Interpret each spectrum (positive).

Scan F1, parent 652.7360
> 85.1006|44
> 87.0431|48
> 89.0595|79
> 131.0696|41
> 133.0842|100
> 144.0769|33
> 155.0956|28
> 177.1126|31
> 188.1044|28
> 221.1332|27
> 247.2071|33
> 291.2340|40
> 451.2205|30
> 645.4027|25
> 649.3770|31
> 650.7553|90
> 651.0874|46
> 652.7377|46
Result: Small ions: 89.0595 C4H9O2+, 87.0431 C4H7O2+, 85.1006 C6H13+. Possible markers: 89.0595 (polyethylene glycol unit). Retention time: 6.1 min.

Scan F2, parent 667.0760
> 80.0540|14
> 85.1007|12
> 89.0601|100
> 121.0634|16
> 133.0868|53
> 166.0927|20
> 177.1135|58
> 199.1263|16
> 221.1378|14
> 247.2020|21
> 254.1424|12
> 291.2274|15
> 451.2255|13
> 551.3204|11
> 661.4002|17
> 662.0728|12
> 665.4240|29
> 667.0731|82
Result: Small ions: 89.0601 C4H9O2+, 85.1007 C6H13+. Possible markers: 89.0601 (polyethylene glycol unit). Retention time: 6.1 min.

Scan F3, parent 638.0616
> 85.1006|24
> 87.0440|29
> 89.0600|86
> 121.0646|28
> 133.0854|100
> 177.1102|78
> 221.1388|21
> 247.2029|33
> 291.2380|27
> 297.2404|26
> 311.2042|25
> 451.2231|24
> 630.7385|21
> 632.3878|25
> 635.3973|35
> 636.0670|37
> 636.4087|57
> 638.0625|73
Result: Small ions: 89.0600 C4H9O2+, 87.0440 C4H7O2+, 85.1006 C6H13+. Possible markers: 89.0600 (polyethylene glycol unit). Retention time: 6.1 min.

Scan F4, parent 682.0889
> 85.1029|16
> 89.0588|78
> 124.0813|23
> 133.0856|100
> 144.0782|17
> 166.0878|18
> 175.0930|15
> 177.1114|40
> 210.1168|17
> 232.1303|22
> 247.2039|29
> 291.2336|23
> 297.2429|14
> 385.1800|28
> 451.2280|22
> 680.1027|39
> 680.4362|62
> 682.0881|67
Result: Small ions: 89.0588 C4H9O2+. Possible markers: 89.0588 (polyethylene glycol unit). Retention time: 6.1 min.

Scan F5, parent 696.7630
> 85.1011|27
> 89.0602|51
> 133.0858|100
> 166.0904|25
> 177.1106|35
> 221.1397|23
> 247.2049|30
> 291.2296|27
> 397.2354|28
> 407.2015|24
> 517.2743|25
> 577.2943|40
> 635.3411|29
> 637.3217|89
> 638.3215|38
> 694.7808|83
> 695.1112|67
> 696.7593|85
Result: Small ions: 133.0858 C6H13O3+, 89.0602 C4H9O2+, 85.1011 C6H13+. Possible markers: 133.0858 (polyethylene glycol unit), 89.0602 (polyethylene glycol unit). Retention time: 6.1 min.

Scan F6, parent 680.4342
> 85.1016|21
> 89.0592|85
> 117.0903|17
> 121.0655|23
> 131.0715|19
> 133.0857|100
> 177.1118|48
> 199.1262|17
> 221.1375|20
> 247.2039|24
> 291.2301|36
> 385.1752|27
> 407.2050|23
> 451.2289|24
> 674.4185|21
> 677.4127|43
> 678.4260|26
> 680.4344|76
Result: Formula candidates: C30H67NO13P+ (score 0.17, explains 75%). Small ions: 89.0592 C4H9O2+, 85.1016 C6H13+. Possible markers: 89.0592 (polyethylene glycol unit). Retention time: 6.1 min.

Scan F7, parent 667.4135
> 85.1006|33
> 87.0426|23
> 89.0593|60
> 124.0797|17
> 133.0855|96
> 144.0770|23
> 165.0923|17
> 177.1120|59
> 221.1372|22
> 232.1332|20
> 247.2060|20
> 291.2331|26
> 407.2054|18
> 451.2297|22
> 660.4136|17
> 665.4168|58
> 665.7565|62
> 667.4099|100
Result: Small ions: 89.0593 C4H9O2+, 85.1006 C6H13+. Possible markers: 89.0593 (polyethylene glycol unit). Retention time: 6.1 min.

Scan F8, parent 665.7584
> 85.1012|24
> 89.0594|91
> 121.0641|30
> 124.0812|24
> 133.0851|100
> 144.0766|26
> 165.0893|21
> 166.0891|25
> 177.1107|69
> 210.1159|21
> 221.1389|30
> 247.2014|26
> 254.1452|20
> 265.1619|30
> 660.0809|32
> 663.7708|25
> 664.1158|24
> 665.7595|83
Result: Small ions: 89.0594 C4H9O2+, 85.1012 C6H13+. Possible markers: 89.0594 (polyethylene glycol unit). Retention time: 6.1 min.

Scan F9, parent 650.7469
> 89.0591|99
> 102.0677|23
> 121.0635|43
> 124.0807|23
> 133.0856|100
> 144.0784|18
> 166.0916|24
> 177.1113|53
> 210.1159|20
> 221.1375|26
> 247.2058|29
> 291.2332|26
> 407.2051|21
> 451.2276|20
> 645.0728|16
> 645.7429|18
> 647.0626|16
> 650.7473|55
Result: Small ions: 89.0591 C4H9O2+. Possible markers: 89.0591 (polyethylene glycol unit). Retention time: 6.1 min.

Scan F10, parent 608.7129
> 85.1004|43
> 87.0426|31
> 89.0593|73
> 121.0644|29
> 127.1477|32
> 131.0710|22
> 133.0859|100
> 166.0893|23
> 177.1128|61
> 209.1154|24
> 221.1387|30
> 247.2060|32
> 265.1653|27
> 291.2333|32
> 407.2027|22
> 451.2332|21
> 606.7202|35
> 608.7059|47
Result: Small ions: 133.0859 C6H13O3+, 127.1477 C9H19+, 89.0593 C4H9O2+, 85.1004 C6H13+. Possible markers: 133.0859 (polyethylene glycol unit), 89.0593 (polyethylene glycol unit). Retention time: 6.1 min.

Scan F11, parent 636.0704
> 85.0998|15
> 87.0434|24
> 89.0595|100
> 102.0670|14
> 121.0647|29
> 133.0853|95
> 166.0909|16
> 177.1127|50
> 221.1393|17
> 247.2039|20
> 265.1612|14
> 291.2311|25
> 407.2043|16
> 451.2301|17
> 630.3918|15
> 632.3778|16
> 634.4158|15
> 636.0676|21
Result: Small ions: 121.0647 C8H9O+, 89.0595 C4H9O2+, 87.0434 C4H7O2+. Possible markers: 89.0595 (polyethylene glycol unit). Retention time: 6.2 min.

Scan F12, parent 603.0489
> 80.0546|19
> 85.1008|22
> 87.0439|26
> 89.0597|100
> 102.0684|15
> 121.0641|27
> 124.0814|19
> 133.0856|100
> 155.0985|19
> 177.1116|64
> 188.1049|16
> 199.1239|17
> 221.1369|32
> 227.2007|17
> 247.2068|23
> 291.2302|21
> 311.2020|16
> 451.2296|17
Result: Small ions: 89.0597 C4H9O2+, 87.0439 C4H7O2+, 85.1008 C6H13+. Possible markers: 89.0597 (polyethylene glycol unit). Retention time: 6.2 min.

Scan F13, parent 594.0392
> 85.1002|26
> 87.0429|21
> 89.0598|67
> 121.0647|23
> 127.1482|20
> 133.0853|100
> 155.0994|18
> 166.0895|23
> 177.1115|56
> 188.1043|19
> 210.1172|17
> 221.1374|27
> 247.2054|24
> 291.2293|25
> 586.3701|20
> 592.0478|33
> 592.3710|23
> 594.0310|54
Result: Small ions: 127.1482 C9H19+, 121.0647 C8H9O+, 89.0598 C4H9O2+, 87.0429 C4H7O2+, 85.1002 C6H13+. Possible markers: 89.0598 (polyethylene glycol unit). Retention time: 6.2 min.

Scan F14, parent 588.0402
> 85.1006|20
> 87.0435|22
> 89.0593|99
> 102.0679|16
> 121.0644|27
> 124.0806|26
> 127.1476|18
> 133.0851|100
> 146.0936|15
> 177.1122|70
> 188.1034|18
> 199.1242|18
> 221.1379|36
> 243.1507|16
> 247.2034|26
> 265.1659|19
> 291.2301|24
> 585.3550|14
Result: Small ions: 127.1476 C9H19+, 89.0593 C4H9O2+, 87.0435 C4H7O2+, 85.1006 C6H13+. Possible markers: 89.0593 (polyethylene glycol unit). Retention time: 6.2 min.

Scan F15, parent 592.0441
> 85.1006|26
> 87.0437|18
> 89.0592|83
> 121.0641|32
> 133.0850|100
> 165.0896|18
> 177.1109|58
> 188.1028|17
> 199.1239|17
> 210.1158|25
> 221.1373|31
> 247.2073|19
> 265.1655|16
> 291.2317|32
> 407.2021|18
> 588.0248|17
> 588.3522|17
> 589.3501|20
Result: Small ions: 89.0592 C4H9O2+, 87.0437 C4H7O2+, 85.1006 C6H13+. Possible markers: 89.0592 (polyethylene glycol unit). Retention time: 6.2 min.

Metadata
Organism: Homo sapiens
Mass spectrometer: maXis
Preparation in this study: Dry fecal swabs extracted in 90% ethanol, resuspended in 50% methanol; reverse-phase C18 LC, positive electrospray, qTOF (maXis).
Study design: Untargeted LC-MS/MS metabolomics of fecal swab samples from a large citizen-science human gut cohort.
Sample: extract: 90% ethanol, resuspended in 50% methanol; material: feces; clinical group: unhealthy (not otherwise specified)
Data set: AmericanGut3K dataset
